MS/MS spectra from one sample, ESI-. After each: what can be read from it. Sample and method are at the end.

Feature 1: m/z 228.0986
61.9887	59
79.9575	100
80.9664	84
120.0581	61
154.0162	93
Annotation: Best ion formula, uncertain: C9H14N3O4-. Another ion of the same compound would help confirm this. Some main peaks are unassigned, so the spectrum may be mixed. The spectrum may be mixed. tR 4.9 min. Collision energy 30.

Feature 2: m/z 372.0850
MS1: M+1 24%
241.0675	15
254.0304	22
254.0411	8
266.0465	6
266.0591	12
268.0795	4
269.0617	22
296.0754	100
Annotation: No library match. Formula candidates: C15H16F2N3O4S-, score 0.59; C15H19FN3O3S2-, score 0.31. If right, neutral C15H17F2N3O4S, [M-H]-. Assuming C15H16F2N3O4S-: fragments: 268.0795 C13H12F2NO3-, 266.0465 C13H10F2NOS-. tR 4.8 min. Collision energy 30.

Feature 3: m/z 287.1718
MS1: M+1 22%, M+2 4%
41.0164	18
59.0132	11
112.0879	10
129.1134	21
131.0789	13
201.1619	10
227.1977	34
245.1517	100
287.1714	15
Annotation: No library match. Formula: undetermined. By mass alone: 112.0879 C5H10N3-, 59.0132 C2H3O2-. tR 4.6 min. Collision energy 30.

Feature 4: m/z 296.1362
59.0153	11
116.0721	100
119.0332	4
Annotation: Best ion formula, uncertain: C12H18N5O4-. Confidence 0.79. The spectrum may be mixed. tR 4.9 min. Collision energy 30.
Peak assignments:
116.0721: C5H10NO2-

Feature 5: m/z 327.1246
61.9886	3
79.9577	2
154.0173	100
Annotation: Best ion formula, uncertain: C11H23N2O7S-. Another ion of the same compound would help confirm this. tR 4.7 min. Collision energy 30.

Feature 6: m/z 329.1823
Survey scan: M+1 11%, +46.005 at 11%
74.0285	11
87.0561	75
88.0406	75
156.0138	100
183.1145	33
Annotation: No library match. Formula: undetermined. By mass alone: 88.0406 C3H6NO2-, 87.0561 C3H7N2O-. tR 4.7 min. Collision energy 30.

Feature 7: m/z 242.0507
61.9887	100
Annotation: Ion formula C6H12NO9-; adduct and structure open. This scan alone may not settle the call. Confidence 0.95. tR 4.7 min. Collision energy 30.

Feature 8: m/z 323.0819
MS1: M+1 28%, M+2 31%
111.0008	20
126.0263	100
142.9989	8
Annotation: Best ion formula, uncertain: C13H15N4O4S-. Confidence 0.52. tR 4.9 min. Collision energy 30.
Peak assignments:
126.0263: C5H6N2S-•

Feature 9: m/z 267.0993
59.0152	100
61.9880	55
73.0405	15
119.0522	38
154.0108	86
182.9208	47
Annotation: Best ion formula, uncertain: C12H15N2O5-. Some main peaks are unassigned, so the spectrum may be mixed. tR 4.6 min. Collision energy 30.

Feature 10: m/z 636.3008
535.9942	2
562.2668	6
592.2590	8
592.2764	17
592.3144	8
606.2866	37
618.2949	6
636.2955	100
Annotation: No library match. Formula: undetermined. tR 4.9 min. Collision energy 30.

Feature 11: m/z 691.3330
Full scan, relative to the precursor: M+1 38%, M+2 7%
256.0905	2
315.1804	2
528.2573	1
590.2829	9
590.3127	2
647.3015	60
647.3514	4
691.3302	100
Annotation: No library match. Formula candidates: C29H56O16P-, score 0.36. tR 4.6 min. Collision energy 30.

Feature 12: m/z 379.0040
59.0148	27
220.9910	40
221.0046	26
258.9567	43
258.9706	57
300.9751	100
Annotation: Reads as inorganic or metal-containing ion. Confidence 0.80. tR 4.6 min. Collision energy 30.

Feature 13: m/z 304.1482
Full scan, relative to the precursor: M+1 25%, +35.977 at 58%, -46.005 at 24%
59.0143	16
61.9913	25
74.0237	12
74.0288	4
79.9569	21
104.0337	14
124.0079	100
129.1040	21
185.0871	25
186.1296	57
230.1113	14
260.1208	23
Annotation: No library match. Formula candidates: C17H23NO2P-, score 0.28. By mass alone: 129.1040 C6H13N2O-, 59.0143 C2H3O2-. tR 4.8 min. Collision energy 30.

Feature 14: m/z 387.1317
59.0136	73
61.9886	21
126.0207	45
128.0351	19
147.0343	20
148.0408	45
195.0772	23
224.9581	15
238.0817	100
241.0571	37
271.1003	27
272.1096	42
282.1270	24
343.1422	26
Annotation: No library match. Formula: undetermined. Neutral losses: CO2 to 343.1422. By mass alone: 128.0351 C5H6NO3-, 59.0136 C2H3O2-. tR 4.8 min. Collision energy 30.

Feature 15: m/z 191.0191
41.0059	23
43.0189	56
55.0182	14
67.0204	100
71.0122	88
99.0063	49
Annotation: Ion formula C6H7O7-; adduct and structure open. The spectrum may be mixed. tR 4.5 min. Collision energy 30.

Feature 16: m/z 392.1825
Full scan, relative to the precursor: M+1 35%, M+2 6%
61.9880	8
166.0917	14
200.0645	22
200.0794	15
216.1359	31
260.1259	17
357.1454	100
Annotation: Best ion formula, uncertain: C19H26N3O6-. Confidence 0.63. tR 4.8 min. Collision energy 30.
Structure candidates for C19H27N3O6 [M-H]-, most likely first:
Asp-Phe-Ile, CCC(C)C(NC(=O)C(Cc1ccccc1)NC(=O)C(N)CC(=O)O)C(=O)O (0.26)
Asp-Leu-Phe, CC(C)CC(NC(=O)C(N)CC(=O)O)C(=O)NC(Cc1ccccc1)C(=O)O (0.11)
Asp-Phe-Leu, CC(C)CC(NC(=O)C(Cc1ccccc1)NC(=O)C(N)CC(=O)O)C(=O)O (0.10)
Asp-Ile-Phe, CCC(C)C(NC(=O)C(N)CC(=O)O)C(=O)NC(Cc1ccccc1)C(=O)O (0.08)
other (0.45)
Peak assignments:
200.0794: C8H12N2O4-•
216.1359: C9H18N3O3-
260.1259: C10H18N3O5-
357.1454: C19H21N2O5-

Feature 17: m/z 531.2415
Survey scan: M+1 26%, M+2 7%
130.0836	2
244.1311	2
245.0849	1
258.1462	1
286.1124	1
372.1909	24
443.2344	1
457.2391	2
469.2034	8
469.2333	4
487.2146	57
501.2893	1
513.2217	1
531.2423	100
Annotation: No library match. Formula: undetermined. tR 4.8 min. Collision energy 30.

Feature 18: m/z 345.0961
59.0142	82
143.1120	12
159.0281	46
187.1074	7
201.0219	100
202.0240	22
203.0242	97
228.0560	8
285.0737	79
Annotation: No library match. Formula: undetermined. Neutral losses: C2H4O2 to 285.0737. By mass alone: 59.0142 C2H3O2-. The spectrum may be mixed. tR 4.6 min. Collision energy 30.

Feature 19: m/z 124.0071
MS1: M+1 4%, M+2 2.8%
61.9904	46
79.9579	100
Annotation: Ion formula C2H6NO3S-; adduct and structure open. Confidence 0.99. tR 4.8 min. Collision energy 30.

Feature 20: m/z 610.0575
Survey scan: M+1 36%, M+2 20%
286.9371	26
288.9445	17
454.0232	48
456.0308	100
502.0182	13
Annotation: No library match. Formula candidates: C17H26NO19P2-, score 0.73. If right, neutral C17H27NO19P2, [M-H]-. Assuming C17H26NO19P2-: fragment formulas: 502.0182 C14H18NO15P2-, 456.0308 C10H20NO15P2-. tR 4.7 min. Collision energy 30.

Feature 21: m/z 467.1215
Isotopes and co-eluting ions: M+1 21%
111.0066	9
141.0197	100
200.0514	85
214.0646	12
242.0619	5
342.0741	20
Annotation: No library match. Formula candidates: C22H19N4O8-, score 0.18. By mass alone: 141.0197 C6H5O4-. tR 4.7 min. Collision energy 30.

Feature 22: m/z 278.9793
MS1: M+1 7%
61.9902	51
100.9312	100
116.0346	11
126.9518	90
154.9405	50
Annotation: Reads as inorganic or metal-containing ion. Confidence 0.80. tR 4.9 min. Collision energy 30.

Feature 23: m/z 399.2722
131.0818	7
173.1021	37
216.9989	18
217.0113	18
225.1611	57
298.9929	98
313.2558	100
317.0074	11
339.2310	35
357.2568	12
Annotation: Best ion formula, uncertain: C18H35N6O4-. The spectrum may be mixed. tR 4.6 min. Collision energy 30.

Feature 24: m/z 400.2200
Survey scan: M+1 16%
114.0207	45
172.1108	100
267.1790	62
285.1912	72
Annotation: Best ion formula, uncertain: C17H30N5O6-. Confidence 0.79. tR 4.6 min. Collision energy 30.

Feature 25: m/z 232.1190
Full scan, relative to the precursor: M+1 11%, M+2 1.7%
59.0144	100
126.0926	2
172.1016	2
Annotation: Ion C10H18NO5-, likely [M-H]- of C10H19NO5; structure open. This scan alone may not settle the call. Confidence 0.84. tR 4.7 min. Collision energy 30.
Peak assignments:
59.0144: C2H3O2-

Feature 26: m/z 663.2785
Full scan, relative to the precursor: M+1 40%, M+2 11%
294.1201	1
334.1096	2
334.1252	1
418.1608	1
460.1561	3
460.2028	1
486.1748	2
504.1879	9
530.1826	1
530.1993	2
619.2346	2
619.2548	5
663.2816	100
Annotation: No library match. Formula: undetermined. tR 4.8 min. Collision energy 30.

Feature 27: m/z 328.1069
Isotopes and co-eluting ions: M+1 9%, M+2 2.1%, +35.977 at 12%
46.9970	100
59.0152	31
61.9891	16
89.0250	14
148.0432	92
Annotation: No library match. Formula: undetermined. Neutral losses: C6H12O6 to 148.0432. By mass alone: 89.0250 C3H5O3-. tR 4.8 min. Collision energy 30.

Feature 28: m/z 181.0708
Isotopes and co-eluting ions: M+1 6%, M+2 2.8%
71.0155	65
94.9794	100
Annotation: Ion formula C6H13O6-; adduct and structure open. This scan alone may not settle the call. Some main peaks are unassigned, so the spectrum may be mixed. tR 4.7 min. Collision energy 30.

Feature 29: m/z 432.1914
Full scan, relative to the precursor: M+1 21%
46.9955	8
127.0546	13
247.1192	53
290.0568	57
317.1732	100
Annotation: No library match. Formula candidates: C23H28F2N3OS-, score 0.55. If right, neutral C23H29F2N3OS, [M-H]-. Assuming C23H28F2N3OS-: fragments: 290.0568 C14H10F2N3S-, 127.0546 C10H7-, 46.9955 CH3S-. tR 4.7 min. Collision energy 30.

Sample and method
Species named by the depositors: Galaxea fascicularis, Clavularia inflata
MS platform: ABI Sciex 6600 TripleTOF
Preparation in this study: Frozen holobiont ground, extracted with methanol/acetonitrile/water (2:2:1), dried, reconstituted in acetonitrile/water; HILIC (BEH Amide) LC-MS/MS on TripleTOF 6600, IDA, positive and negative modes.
Sample metadata: treatment: control (27 °C); material: whole coral holobiont; method: HILIC, negative mode; time: 72 h; chromatography: HILIC; ACQUITY UPLC BEH Amide (100 x 2.1mm,1.7um)
Study: Lineage-Specific Thermal Tolerance Mechanisms in Stony and Soft Corals: Insights from Photophysiology and Metabolomics
